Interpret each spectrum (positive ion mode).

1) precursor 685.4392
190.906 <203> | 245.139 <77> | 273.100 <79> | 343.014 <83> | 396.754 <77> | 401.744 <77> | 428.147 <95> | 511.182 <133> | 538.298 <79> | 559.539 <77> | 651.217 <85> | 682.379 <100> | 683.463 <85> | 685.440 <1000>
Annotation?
Ion formula probably C42H63NaO4P+. This ion alone may not settle the call. RT 374 s.

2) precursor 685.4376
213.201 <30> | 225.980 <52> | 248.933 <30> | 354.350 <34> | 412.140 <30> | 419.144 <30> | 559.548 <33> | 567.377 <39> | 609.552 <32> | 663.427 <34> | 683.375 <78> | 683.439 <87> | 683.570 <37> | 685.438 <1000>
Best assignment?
The ion is C42H63NaO4P+. This ion alone may not settle the call. RT 375 s.

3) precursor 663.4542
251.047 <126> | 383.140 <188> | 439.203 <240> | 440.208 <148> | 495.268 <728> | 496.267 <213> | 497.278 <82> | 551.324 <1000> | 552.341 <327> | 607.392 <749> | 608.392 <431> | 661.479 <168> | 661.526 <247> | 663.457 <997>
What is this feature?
The ion is C42H64O4P+. A better scan would help confirm this. RT 378 s.

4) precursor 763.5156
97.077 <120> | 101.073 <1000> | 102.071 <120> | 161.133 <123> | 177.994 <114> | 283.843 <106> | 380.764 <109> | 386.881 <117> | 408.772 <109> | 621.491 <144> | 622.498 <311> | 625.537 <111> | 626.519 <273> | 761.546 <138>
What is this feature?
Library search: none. No confident formula. Neutral losses: C2H8NO4P to 622.498. By mass alone: 161.133 C12H17+, 97.077 C5H9N2+. RT 378 s.

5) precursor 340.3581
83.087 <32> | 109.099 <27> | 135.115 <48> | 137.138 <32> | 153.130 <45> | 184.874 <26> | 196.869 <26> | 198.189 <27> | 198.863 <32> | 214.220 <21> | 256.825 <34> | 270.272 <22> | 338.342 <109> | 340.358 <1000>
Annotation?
Ion formula probably C22H46NO+. A better scan would help confirm this. RT 380 s.

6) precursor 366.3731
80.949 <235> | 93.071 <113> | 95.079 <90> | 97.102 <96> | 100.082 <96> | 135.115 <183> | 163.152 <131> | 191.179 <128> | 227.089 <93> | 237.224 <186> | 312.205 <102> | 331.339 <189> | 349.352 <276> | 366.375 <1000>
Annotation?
Ion formula probably C24H48NO+. A better scan would help confirm this. RT 381 s.

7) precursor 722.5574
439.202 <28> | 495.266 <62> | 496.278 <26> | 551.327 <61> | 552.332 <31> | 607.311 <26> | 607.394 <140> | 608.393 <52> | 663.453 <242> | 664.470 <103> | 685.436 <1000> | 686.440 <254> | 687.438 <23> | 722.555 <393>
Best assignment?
Ion formula probably C40H77NNaO8+. This ion alone may not settle the call. Some main peaks are unassigned, so the spectrum may be mixed. RT 382 s.

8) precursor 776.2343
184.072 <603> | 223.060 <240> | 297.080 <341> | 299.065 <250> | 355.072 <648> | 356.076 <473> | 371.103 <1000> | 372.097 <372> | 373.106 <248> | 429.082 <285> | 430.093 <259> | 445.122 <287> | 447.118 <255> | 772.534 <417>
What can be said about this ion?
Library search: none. No confident formula. RT 384 s.

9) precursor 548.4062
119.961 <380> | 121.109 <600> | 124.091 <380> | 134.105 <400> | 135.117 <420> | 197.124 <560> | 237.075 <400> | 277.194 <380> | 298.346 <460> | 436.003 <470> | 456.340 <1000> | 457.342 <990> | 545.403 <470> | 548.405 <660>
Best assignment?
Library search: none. No confident formula. By mass alone: 135.117 C10H15+. RT 393 s.

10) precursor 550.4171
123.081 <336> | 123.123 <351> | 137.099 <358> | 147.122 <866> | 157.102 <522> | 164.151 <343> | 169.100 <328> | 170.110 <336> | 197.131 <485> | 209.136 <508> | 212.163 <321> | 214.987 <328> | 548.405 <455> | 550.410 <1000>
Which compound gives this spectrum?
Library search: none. No confident formula. By mass alone: 157.102 C12H13+. RT 394 s.

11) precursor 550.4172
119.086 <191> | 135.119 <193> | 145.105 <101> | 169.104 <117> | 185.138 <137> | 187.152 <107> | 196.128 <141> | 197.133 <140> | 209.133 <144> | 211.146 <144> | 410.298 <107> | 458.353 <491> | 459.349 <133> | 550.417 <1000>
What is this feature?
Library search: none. No confident formula. By mass alone: 119.086 C9H11+. RT 396 s.

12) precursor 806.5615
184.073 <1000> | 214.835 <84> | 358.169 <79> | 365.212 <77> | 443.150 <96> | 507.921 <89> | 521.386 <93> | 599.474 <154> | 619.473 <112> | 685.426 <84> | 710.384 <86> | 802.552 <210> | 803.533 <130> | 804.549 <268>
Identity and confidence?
Ion formula probably C46H79NO8P+. The selected precursor is its M+2 isotope peak. RT 397 s.

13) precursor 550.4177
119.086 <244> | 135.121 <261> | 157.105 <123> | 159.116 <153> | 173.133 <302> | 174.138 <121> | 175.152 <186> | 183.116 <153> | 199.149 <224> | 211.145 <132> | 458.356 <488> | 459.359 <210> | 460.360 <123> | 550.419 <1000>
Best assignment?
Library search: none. No confident formula. By mass alone: 173.133 C13H17+, 119.086 C9H11+. RT 397 s.

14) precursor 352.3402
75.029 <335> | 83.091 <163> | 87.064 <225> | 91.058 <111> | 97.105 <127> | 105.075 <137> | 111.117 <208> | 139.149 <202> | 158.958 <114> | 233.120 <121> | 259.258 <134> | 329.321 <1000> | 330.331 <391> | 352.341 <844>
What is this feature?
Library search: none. No confident formula. By mass alone: 139.149 C10H19+, 111.117 C8H15+. RT 406 s.

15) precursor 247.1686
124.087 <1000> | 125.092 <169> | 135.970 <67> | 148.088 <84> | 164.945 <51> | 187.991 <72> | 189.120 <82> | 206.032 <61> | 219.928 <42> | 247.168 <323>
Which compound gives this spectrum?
Ion formula probably C16H23O2+. A better scan would help confirm this. RT 409 s.

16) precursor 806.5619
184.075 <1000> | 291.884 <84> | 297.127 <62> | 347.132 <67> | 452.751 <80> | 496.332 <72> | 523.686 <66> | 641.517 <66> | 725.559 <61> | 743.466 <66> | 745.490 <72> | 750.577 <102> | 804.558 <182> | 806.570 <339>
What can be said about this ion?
Ion formula probably C46H79NO8P+. The selected precursor is its M+2 isotope peak. (p = 0.51). RT 411 s.

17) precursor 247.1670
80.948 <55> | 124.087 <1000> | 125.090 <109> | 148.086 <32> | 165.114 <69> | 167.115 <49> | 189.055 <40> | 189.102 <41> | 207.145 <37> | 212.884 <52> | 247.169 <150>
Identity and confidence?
Ion formula probably C12H19N6+. A better scan would help confirm this. (p = 0.90). RT 414 s.
Peak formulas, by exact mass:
- 247.169: C12H19N6+ (precursor)
- 165.114: C8H13N4+
- 124.087: C6H10N3+

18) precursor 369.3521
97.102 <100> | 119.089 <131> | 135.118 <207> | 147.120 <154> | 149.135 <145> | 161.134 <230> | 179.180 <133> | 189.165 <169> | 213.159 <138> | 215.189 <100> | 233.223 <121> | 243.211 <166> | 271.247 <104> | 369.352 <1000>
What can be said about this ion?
The ion is C27H45+. RT 418 s.

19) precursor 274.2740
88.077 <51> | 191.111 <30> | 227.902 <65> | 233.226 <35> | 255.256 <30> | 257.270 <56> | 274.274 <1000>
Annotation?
Ion formula probably C16H36NO2+. RT 418 s.

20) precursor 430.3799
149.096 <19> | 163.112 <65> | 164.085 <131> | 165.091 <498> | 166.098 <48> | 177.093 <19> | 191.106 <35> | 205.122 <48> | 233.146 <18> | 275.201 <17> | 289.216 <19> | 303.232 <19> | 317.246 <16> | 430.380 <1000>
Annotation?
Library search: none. Candidate ion formulas, none certain: C27H48N3O+ (61% of fragment height). RT 419 s.

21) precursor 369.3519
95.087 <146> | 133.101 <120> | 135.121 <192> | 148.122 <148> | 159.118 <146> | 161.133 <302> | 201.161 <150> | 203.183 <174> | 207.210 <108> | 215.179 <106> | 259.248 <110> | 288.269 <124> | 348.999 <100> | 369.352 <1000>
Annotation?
The ion is C27H45+. RT 419 s.

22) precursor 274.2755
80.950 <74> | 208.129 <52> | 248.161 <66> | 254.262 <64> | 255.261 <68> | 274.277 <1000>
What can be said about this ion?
Ion formula probably C16H36NO2+. A better scan would help confirm this. RT 419 s.

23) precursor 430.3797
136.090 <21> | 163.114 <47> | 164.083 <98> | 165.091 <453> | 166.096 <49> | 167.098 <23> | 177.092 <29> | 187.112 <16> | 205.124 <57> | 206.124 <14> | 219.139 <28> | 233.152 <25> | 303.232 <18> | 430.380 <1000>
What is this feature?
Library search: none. Candidate ion formulas, none certain: C27H48N3O+ (49% of fragment height). RT 420 s.

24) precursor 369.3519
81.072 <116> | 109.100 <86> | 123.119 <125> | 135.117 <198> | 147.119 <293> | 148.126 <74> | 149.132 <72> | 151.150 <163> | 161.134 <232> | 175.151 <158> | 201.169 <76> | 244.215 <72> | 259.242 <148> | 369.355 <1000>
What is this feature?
The ion is C27H45+. RT 421 s.

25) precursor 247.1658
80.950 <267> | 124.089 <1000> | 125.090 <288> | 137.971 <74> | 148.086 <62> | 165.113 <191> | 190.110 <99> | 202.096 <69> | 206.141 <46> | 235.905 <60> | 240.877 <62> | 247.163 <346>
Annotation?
The ion is C12H19N6+. A better scan would help confirm this. Some main peaks are unassigned, so the spectrum may be mixed. RT 424 s.

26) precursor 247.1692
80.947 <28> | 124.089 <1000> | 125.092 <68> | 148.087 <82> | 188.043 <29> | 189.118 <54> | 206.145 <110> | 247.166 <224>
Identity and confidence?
Ion formula probably C16H23O2+. A better scan would help confirm this. (p = 0.71). RT 425 s.

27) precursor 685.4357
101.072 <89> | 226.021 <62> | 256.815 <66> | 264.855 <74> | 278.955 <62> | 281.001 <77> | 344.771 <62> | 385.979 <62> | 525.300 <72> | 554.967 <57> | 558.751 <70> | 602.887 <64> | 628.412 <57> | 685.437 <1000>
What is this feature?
Likely siloxane background ion. A better scan would help confirm this. (p = 0.93). RT 425 s.

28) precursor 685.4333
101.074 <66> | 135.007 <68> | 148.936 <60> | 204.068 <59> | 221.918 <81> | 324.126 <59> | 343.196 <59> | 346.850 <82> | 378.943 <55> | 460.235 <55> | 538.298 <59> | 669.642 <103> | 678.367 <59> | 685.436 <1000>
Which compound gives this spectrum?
Likely siloxane background ion. A better scan would help confirm this. (p = 0.84). RT 426 s.

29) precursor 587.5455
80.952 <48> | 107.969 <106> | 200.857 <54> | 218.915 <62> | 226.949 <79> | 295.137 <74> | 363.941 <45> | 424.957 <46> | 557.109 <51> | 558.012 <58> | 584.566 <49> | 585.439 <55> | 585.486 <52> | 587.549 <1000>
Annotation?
Likely inorganic or metal-containing ion. (p = 0.65). RT 435 s.

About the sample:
Species: Homo sapiens
Mass spectrometer: maXis
Preparation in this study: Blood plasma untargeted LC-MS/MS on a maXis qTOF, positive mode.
Time: 360 min after dosing
Clinical group: after antibiotics
Material: blood plasma
Treatment: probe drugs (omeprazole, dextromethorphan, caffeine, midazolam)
Data set: INN - Drug Metabolism Blood
